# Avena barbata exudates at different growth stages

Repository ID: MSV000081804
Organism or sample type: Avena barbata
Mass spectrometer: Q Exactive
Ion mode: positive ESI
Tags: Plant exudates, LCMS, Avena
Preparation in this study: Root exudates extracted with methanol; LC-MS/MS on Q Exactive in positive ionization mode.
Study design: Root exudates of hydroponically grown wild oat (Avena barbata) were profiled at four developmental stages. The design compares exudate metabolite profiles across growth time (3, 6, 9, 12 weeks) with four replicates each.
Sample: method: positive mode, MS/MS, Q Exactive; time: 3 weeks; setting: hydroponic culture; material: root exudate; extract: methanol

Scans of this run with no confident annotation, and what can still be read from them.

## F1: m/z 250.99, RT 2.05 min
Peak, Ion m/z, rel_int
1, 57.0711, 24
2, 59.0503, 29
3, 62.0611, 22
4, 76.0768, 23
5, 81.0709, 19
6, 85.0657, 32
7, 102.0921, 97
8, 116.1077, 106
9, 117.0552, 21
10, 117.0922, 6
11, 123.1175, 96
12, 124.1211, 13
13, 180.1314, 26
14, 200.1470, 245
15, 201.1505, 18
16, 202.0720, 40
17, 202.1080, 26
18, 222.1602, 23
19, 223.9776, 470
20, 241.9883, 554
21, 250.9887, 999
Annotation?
Reads as inorganic or metal-containing ion. A better scan would help confirm this.

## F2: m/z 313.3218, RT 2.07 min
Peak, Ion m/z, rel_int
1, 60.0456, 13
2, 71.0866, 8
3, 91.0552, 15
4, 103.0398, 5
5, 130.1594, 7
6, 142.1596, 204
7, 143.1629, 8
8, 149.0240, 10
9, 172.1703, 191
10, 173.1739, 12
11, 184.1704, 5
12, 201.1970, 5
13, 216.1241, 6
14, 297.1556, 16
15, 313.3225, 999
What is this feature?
By mass alone: 142.1596 C9H20N+, 91.0552 C7H7+.

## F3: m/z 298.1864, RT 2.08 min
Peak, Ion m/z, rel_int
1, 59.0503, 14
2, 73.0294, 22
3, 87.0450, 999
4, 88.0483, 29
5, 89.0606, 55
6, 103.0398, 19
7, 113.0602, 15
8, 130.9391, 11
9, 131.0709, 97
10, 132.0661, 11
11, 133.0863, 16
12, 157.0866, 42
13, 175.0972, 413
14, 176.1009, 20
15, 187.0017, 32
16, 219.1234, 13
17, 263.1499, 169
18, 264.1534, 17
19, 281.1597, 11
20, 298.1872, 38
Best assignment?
By mass alone: 89.0606 C4H9O2+, 87.0450 C4H7O2+.

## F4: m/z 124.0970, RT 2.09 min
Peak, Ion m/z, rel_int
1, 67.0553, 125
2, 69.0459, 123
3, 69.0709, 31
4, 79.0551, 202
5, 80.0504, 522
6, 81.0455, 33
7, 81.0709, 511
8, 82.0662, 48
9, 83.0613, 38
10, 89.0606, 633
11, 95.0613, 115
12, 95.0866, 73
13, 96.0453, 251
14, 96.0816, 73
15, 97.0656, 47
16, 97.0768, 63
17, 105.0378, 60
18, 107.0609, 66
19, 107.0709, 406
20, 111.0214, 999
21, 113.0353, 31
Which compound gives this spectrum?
By mass alone: 107.0709 C4H11O3+.

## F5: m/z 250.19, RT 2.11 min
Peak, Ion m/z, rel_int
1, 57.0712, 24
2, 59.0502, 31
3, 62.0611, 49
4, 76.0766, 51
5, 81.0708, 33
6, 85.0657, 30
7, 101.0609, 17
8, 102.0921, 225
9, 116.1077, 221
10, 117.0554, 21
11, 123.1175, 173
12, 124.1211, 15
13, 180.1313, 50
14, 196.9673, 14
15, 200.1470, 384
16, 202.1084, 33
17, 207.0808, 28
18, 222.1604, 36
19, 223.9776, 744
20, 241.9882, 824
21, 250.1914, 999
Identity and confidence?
By mass alone: 123.1175 C9H15+, 116.1077 C6H14NO+, 102.0921 C5H12NO+, 76.0766 C3H10NO+, 62.0611 C2H8NO+.

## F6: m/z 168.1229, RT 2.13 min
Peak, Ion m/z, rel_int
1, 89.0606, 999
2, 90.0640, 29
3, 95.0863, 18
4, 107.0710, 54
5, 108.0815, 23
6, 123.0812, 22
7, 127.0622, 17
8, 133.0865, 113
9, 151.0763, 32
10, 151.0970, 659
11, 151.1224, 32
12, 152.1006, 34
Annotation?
By mass alone: 107.0710 C4H11O3+.

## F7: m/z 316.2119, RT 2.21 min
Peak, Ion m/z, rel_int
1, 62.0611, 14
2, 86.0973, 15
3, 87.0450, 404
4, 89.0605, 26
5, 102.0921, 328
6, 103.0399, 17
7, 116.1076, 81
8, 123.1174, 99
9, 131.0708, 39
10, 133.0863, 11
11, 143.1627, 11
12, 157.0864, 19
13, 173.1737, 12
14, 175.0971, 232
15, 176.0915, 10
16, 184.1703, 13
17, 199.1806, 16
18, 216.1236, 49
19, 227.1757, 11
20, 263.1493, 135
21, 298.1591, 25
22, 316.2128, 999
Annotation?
By mass alone: 131.0708 C6H11O3+, 123.1174 C9H15+, 116.1076 C6H14NO+, 102.0921 C5H12NO+, 89.0605 C4H9O2+, 87.0450 C4H7O2+.

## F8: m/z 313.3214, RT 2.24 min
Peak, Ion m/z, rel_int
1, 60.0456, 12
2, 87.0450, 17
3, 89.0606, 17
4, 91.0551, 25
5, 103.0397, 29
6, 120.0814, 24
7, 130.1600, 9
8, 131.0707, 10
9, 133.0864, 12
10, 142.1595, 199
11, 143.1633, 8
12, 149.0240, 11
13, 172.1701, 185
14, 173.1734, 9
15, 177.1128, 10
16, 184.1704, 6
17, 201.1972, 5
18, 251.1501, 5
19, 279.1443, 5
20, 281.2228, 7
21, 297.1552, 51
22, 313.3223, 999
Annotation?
By mass alone: 142.1595 C9H20N+, 103.0397 C4H7O3+, 91.0551 C7H7+, 89.0606 C4H9O2+, 87.0450 C4H7O2+.

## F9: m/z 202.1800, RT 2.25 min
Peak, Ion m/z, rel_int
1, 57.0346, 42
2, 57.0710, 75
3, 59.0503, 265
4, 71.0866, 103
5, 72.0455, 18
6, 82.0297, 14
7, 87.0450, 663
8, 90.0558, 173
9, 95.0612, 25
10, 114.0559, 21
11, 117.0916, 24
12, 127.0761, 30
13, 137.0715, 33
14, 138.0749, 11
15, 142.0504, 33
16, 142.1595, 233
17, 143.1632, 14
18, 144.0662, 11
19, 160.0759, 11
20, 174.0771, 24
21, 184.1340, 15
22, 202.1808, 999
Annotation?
By mass alone: 142.1595 C9H20N+, 90.0558 C3H8NO2+, 87.0450 C4H7O2+, 71.0866 C5H11+, 57.0710 C4H9+.

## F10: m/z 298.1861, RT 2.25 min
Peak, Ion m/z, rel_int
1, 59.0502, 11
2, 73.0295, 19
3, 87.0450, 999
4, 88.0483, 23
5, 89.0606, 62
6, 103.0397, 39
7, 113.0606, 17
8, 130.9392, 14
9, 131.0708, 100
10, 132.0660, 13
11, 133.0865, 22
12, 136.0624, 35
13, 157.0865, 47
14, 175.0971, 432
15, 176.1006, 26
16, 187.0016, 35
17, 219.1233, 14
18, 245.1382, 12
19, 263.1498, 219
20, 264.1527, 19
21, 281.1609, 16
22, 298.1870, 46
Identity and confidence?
By mass alone: 89.0606 C4H9O2+, 87.0450 C4H7O2+.

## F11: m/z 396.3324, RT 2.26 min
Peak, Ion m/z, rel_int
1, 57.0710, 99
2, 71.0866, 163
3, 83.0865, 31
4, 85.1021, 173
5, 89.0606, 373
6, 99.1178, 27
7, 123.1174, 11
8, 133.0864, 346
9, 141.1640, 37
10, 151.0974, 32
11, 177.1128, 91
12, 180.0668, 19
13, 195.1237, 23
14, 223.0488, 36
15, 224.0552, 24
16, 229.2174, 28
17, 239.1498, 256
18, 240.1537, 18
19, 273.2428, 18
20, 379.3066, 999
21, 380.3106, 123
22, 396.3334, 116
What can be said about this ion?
By mass alone: 89.0606 C4H9O2+, 85.1021 C6H13+, 71.0866 C5H11+. Commonly read as 89.0606 (polyethylene glycol unit), though other structures fit.

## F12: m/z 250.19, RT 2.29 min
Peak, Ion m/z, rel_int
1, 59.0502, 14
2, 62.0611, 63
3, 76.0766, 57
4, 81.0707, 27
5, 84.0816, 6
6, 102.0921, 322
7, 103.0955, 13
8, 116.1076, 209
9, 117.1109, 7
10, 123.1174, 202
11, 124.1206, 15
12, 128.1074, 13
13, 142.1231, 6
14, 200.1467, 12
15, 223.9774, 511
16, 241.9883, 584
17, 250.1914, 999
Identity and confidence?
By mass alone: 123.1174 C9H15+, 116.1076 C6H14NO+, 102.0921 C5H12NO+, 76.0766 C3H10NO+, 62.0611 C2H8NO+.

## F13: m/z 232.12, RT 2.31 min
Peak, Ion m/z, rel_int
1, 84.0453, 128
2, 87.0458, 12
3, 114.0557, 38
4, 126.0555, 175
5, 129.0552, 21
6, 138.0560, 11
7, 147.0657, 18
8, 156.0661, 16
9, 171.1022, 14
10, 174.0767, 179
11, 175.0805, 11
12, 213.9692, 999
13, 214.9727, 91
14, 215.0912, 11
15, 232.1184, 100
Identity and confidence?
By mass alone: 126.0555 C6H8NO2+, 84.0453 C4H6NO+.

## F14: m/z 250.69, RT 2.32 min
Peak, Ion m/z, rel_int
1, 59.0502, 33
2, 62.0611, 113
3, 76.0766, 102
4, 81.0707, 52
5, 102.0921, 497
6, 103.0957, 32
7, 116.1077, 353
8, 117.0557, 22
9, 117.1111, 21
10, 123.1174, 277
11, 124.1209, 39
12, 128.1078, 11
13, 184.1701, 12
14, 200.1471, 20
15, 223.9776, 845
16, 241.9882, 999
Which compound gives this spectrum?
Unassigned.

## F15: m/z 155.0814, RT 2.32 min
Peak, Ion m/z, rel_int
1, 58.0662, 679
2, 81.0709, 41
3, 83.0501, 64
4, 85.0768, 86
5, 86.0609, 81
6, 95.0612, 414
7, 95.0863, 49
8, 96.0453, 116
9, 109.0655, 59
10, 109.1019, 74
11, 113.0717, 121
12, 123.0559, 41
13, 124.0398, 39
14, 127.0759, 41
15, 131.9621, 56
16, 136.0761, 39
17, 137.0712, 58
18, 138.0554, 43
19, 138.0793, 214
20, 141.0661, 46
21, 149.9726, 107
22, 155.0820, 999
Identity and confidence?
By mass alone: 141.0661 C6H9N2O2+, 127.0759 C7H11O2+, 124.0398 C6H6NO2+, 123.0559 C6H7N2O+, 113.0717 C5H9N2O+, 109.0655 C7H9O+, 96.0453 C5H6NO+, 95.0612 C5H7N2+, 86.0609 C4H8NO+, 85.0768 C4H9N2+, 83.0501 C5H7O+, 81.0709 C6H9+.

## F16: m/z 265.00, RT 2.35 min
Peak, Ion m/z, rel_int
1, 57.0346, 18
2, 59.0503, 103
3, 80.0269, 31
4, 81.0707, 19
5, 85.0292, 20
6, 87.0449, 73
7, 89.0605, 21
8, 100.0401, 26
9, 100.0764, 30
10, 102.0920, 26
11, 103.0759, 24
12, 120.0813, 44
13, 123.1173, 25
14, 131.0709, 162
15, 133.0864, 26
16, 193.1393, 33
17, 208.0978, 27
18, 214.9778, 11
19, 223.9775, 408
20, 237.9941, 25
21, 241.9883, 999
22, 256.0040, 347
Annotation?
By mass alone: 59.0503 C3H7O+.

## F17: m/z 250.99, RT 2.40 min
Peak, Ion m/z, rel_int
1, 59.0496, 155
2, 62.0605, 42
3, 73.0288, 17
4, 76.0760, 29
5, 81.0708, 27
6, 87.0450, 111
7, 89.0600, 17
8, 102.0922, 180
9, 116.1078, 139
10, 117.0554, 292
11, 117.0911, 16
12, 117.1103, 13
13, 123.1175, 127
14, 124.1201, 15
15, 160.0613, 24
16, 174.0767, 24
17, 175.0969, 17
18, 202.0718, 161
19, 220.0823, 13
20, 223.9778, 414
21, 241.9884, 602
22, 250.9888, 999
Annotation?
Reads as inorganic or metal-containing ion. A better scan would help confirm this.

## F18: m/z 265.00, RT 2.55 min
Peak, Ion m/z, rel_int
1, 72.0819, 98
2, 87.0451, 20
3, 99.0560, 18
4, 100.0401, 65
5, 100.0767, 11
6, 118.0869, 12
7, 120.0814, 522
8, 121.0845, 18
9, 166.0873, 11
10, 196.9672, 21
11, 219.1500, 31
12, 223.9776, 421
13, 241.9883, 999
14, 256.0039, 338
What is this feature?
Unknown.

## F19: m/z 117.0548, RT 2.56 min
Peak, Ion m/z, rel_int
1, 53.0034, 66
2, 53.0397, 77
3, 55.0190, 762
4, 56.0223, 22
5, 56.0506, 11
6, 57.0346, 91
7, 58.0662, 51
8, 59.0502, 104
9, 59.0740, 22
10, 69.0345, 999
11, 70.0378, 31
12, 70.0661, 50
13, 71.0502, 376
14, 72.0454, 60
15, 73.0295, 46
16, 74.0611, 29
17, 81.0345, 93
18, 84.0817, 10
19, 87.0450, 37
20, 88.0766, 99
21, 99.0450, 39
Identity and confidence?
By mass alone: 72.0454 C3H6NO+, 71.0502 C4H7O+, 69.0345 C4H5O+, 59.0502 C3H7O+, 57.0346 C3H5O+.

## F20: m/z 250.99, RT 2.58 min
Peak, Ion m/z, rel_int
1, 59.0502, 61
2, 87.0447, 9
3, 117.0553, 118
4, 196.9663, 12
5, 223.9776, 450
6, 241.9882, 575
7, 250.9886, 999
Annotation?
Reads as inorganic or metal-containing ion.

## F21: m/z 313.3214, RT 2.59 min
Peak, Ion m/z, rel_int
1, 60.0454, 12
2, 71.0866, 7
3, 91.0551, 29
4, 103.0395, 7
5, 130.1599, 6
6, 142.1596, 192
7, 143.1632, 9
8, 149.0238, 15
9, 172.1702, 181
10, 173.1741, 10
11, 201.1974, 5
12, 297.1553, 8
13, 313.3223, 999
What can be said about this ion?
By mass alone: 142.1596 C9H20N+, 91.0551 C7H7+, 60.0454 C2H6NO+.

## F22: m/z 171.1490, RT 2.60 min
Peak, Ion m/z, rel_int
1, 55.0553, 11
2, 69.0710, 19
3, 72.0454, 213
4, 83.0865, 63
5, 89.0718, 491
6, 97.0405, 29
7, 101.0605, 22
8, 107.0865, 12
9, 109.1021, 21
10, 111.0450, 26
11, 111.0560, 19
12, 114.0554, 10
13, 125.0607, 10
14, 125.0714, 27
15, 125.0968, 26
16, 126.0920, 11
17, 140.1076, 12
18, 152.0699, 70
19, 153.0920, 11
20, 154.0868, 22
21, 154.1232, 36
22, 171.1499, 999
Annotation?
By mass alone: 125.0968 C8H13O+, 89.0718 C3H9N2O+, 83.0865 C6H11+, 72.0454 C3H6NO+.
